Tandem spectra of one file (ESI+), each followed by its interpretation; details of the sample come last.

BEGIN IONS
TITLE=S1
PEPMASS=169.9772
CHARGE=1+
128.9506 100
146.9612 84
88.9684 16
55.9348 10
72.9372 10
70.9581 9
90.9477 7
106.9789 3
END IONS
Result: Likely inorganic or metal-containing ion. Estimated probability 0.80. RT = 394 s

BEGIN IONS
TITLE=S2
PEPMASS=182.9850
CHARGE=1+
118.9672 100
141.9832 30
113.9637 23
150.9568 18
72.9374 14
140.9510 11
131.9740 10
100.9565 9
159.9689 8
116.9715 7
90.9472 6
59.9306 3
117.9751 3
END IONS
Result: Likely inorganic or metal-containing ion. Estimated probability 0.80. RT = 394 s

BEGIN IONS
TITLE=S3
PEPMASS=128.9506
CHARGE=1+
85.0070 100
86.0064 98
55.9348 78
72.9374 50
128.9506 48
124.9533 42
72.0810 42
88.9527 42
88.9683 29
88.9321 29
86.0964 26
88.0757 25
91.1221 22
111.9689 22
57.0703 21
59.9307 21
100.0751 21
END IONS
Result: Likely inorganic or metal-containing ion. This scan alone may not settle the call. Estimated probability 0.78. RT = 398 s

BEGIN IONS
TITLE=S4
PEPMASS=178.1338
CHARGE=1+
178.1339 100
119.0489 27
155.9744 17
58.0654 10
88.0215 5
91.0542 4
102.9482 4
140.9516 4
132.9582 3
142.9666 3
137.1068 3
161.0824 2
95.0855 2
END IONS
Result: Tentative composition C10H16N3+. This spectrum alone may not be enough to confirm it. RT = 400 s

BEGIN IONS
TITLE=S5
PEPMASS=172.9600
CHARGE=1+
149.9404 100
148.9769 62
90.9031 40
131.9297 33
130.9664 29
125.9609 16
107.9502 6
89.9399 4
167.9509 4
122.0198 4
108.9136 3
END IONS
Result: Likely inorganic or metal-containing ion. Estimated probability 0.80. RT = 403 s

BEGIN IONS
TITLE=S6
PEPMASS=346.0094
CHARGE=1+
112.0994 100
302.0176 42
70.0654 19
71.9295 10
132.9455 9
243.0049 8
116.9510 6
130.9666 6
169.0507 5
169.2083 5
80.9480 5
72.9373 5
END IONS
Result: Small ions: 169.0507 C9H5N4+, 70.0654 C4H8N+. RT = 404 s

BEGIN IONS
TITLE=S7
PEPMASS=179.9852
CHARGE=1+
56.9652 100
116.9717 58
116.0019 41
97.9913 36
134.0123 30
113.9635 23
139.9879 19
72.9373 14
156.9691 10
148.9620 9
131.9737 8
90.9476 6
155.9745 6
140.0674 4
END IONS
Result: Likely inorganic or metal-containing ion. Estimated probability 0.80. RT = 405 s

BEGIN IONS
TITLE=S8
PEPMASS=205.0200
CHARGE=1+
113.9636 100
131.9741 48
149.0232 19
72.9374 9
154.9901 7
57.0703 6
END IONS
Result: Likely inorganic or metal-containing ion. Estimated probability 0.80. RT = 405 s

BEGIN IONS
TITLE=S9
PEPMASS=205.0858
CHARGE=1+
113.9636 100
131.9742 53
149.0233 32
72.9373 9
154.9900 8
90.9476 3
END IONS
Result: Ion formula C12H13O3+; adduct and structure open. This scan alone may not settle the call. Some main peaks are unassigned, so the spectrum may be mixed. RT = 406 s

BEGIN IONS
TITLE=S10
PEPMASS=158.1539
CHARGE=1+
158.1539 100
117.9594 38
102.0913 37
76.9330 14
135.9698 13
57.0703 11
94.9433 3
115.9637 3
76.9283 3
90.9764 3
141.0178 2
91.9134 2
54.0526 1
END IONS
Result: Ion C9H20NO+, likely [M+H]+ of C9H19NO; structure open. RT = 410 s

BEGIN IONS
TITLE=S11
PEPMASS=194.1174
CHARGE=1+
194.1172 100 C11H16NO2+ (precursor)
135.0439 66 C8H7O2+ (loss of C3H9N)
58.0655 19 C3H8N+
71.9520 19
111.9683 16
129.9788 9
130.9887 9
148.9767 5
112.9779 5
112.9665 5
136.0471 3
130.9662 3
107.0488 3 C7H7O+ (loss of C4H9NO)
70.9420 3
111.9841 2
END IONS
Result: Ion C11H16NO2+, likely [M]+ of C11H16NO2; structure open. Estimated probability 0.81. RT = 412 s.
Possible structures for C11H16NO2 [M]+ (probability): 0.48 (4-carboxyphenyl)methyl-trimethylazanium, C[N+](C)(C)Cc1ccc(C(=O)O)cc1; 0.03 (3-carboxyphenyl)methyl-trimethylazanium, C[N+](C)(C)Cc1cccc(C(=O)O)c1; 0.49 something else

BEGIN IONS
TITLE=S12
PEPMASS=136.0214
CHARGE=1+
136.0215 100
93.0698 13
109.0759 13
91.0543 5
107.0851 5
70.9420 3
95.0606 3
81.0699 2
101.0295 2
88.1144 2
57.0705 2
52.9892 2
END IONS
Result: Likely inorganic or metal-containing ion. This scan alone may not settle the call. Estimated probability 0.78. RT = 412 s

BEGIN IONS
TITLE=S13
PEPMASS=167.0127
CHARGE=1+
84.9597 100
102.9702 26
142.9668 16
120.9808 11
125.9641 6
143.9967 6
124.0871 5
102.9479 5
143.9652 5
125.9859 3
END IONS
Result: Likely inorganic or metal-containing ion. Estimated probability 0.80. RT = 413 s

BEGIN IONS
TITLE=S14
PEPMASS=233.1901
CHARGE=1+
233.1896 100 C16H25O+ (precursor)
121.1010 24 C9H13+
133.0647 17 C9H9O+
57.0705 6 C4H9+
135.1169 6 C10H15+ (loss of C6H10O)
79.0541 5 C6H7+
97.9566 4
110.1198 4
58.9602 3
END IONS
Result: Ion C16H25O+, likely [M+H]+ of C16H24O; structure open. Estimated probability 0.76. RT = 416 s.
Possible structures for C16H24O [M+H]+ (probability): 0.16 p-Octylacetophenone, CCCCCCCCc1ccc(C(C)=O)cc1; 0.84 something else

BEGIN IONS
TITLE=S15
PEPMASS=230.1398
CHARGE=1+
230.1400 100 C12H16N5+ (precursor)
148.0869 17 C8H10N3+ (loss of C4H6N2)
124.0867 12 C6H10N3+
97.9528 2
179.1273 2
110.9076 2
97.9372 2
51.0624 2
END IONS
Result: Ion formula C12H16N5+; adduct and structure open. This scan alone may not settle the call. Estimated probability 0.98. RT = 420 s

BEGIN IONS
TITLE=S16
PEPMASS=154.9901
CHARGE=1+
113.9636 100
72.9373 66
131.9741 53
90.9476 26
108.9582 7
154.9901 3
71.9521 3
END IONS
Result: Likely inorganic or metal-containing ion. Estimated probability 0.80. RT = 420 s

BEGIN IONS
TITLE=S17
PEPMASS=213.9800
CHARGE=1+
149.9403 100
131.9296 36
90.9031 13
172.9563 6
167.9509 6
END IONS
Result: Likely inorganic or metal-containing ion. Estimated probability 0.80. RT = 420 s

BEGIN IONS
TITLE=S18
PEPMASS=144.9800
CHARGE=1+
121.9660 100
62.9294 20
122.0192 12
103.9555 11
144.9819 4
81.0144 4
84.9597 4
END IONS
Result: Likely inorganic or metal-containing ion. Estimated probability 0.80. RT = 423 s

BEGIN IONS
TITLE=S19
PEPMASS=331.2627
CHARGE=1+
331.2628 100 C22H35O2+ (precursor)
313.2514 21 C22H33O+ (loss of H2O)
81.0700 13 C6H9+
95.0853 13 C7H11+
67.0546 10 C5H7+
111.8590 10
129.1280 9 C8H17O+
215.1791 9 C16H23+
311.3188 9
97.1014 8 C7H13+
132.0431 8
82.9815 7
END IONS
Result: Tentative composition C22H35O2+. Estimated probability 0.88. RT = 423 s.
Possible structures for C22H34O2 [M+H]+ (probability): 0.17 Anagestone, CC(=O)C1(O)CCC2C3CC(C)C4=CCCCC4(C)C3CCC21C; 0.07 CC1CC2=CC(=O)C(CCCO)CC2C2CCC3(C)CCCC3C12; 0.04 CC(=O)C1C(C)CC2C3CC=C4CC(O)CCC4(C)C3CCC21C; 0.72 something else

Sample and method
Sample origin: Homo sapiens
Acquired on: Q Exactive
Clinical group: healthy baseline
Material: blood plasma
Sampling clock time: 8:05
Method: C18 positive mode Q Exactive
Extract: methanol-water (4:1)
Time: Visit2
Study: ONR Primary - Human-Plasma
Keywords: GNPS, metabolomics, sleep, humans
